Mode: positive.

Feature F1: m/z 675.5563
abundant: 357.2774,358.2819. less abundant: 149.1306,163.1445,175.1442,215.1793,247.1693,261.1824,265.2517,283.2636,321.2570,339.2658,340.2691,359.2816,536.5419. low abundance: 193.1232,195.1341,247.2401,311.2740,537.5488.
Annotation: C42H75O6+; most likely C42H74O6 as [M+H]+. No structure assigned. Class: Steroids and steroid derivatives. (p = 0.87). Retention time: 9.6 min.
Possible structures for C42H74O6 [M+H]+ (probability): 8% CCCCCCC(O)CCCCCCCCCCC(=O)OC1CCC2(C)C(CCC3C2CC(O)C2(C)C(C(C)CCC(=O)O)CCC32)C1 (in silico); 6% CCCCCCC(O)CCCCCCCCCCC(=O)OC1CCC2(C)C(C1)CC(O)C1C2CCC2(C)C(C(C)CCC(=O)O)CCC12 (in silico); 86% none of these
Fragment ions: 357.2774 C24H37O2+; 339.2658 C24H35O+; 321.2570 C24H33+; 265.2517 C18H33O+; 261.1824 C17H25O2+; 247.2401 C18H31+; 149.1306 C11H17+

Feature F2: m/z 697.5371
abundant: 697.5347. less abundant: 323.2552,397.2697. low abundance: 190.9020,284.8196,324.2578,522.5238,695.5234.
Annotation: Best ion formula, uncertain: C42H74NaO6+. A better scan would help confirm this. Retention time: 9.6 min.

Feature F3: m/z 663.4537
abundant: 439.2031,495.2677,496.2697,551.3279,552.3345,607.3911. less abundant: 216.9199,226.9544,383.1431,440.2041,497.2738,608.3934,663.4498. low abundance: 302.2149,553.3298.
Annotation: Ion formula C42H64O4P+; adduct and structure open. A better scan would help confirm this. Retention time: 10.9 min.

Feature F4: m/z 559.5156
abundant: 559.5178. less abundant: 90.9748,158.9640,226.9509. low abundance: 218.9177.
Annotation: Reads as inorganic or metal-containing ion. A better scan would help confirm this. (p = 0.77). Retention time: 11.2 min.

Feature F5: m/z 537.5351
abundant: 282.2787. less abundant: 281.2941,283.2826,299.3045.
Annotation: [M+H]+ of C34H68N2O2; a weak lead is N-[2-(hexadecanoylamino)ethyl]hexadecanamide, CCCCCCCCCCCCCCCC(=O)NCCNC(=O)CCCCCCCCCCCCCCC or something close to it. Class: Fatty Acyls. (p = 0.68). Retention time: 11.3 min.
Possible structures for C34H68N2O2 [M+H]+ (probability): 68% N-[2-(hexadecanoylamino)ethyl]hexadecanamide, CCCCCCCCCCCCCCCC(=O)NCCNC(=O)CCCCCCCCCCCCCCC; 32% none of these
Fragment ions: 299.3045 C18H39N2O+; 282.2787 C18H36NO+; 281.2941 C18H37N2+

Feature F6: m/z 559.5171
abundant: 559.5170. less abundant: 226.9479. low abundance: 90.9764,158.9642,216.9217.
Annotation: Reads as inorganic or metal-containing ion. (p = 0.80). Retention time: 11.8 min.

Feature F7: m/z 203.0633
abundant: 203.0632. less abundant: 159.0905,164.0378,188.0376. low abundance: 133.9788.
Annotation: C11H11N2S+; most likely C11H10N2S as [M+H]+. No structure assigned. Class: Benzimidazoles. A better scan would help confirm this. (p = 0.76). Retention time: 12.0 min.
Possible structures (probability): 25% 1,6-dimethyl-[1,3]thiazolo[3,2-a]benzimidazole, Cc1ccc2c(c1)nc1scc(C)n12 as [M+H]+; 14% 1,4-dimethyl-[1,3]thiazolo[3,2-a]benzimidazol-4-ium, Cc1csc2n1c1ccccc1[n+]2C as [M]+; 9% Cc1ccc2nc3scc(C)n3c2c1 as [M+H]+ (in silico); 52% none of these
Fragment ions: 203.0632 C11H11N2S+ precursor; 188.0376 C10H8N2S+•; 159.0905 C10H11N2+ (CS lost)

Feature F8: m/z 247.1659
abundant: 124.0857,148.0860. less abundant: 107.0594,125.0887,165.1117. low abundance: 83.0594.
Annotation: Best ion formula, uncertain: C12H19N6+. (p = 0.74). Retention time: 12.1 min.
Fragment ions: 165.1117 C8H13N4+ (C4H6N2 lost); 148.0860 C8H10N3+ (C4H9N3 lost); 124.0857 C6H10N3+; 107.0594 C6H7N2+; 83.0594 C4H7N2+

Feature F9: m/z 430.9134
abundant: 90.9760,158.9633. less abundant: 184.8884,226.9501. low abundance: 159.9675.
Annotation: Probably not a sample metabolite as such: salt cluster ion, C6H6O12Na7+. (p = 0.84). Retention time: 12.1 min.

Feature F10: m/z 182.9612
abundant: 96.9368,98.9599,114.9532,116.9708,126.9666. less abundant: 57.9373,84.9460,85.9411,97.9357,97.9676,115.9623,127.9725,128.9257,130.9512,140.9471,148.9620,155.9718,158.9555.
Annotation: Reads as inorganic or metal-containing ion. (p = 0.80). Retention time: 12.2 min.

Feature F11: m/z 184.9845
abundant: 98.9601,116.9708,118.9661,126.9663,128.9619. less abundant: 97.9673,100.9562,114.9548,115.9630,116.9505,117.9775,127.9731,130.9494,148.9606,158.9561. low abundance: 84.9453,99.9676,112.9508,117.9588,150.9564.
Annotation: Reads as inorganic or metal-containing ion. (p = 0.80). Retention time: 12.2 min.

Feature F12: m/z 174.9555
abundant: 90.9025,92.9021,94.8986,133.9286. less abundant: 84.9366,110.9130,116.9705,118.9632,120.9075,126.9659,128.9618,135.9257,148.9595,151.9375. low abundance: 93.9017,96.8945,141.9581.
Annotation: Reads as inorganic or metal-containing ion. (p = 0.80). Retention time: 12.2 min.

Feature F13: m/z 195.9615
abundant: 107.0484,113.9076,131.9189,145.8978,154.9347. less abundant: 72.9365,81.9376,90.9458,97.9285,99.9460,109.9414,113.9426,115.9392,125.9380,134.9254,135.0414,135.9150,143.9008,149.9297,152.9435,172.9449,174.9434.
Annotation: Reads as inorganic or metal-containing ion. (p = 0.80). Retention time: 12.4 min.

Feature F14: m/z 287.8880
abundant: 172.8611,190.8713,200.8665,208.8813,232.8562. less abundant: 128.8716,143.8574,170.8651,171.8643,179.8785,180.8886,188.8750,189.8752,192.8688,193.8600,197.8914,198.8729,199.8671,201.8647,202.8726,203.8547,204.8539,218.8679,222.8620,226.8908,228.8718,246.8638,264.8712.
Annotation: Reads as inorganic or metal-containing ion. (p = 0.80). Retention time: 12.4 min.

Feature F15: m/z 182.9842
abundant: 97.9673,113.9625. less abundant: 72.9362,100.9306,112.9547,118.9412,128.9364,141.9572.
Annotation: Reads as inorganic or metal-containing ion. (p = 0.80). Retention time: 12.4 min.

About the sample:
Sample origin: Homo sapiens
Mass spectrometer: maXis
Preparation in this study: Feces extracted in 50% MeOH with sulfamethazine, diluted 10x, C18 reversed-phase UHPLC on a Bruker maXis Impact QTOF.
Sample metadata: method: C18 RP-UHPLC, Bruker maXis Impact; clinical group: HIV infection with opioid and methamphetamine addiction; material: feces; extract: 50% methanol; treatment: no buffer
Project: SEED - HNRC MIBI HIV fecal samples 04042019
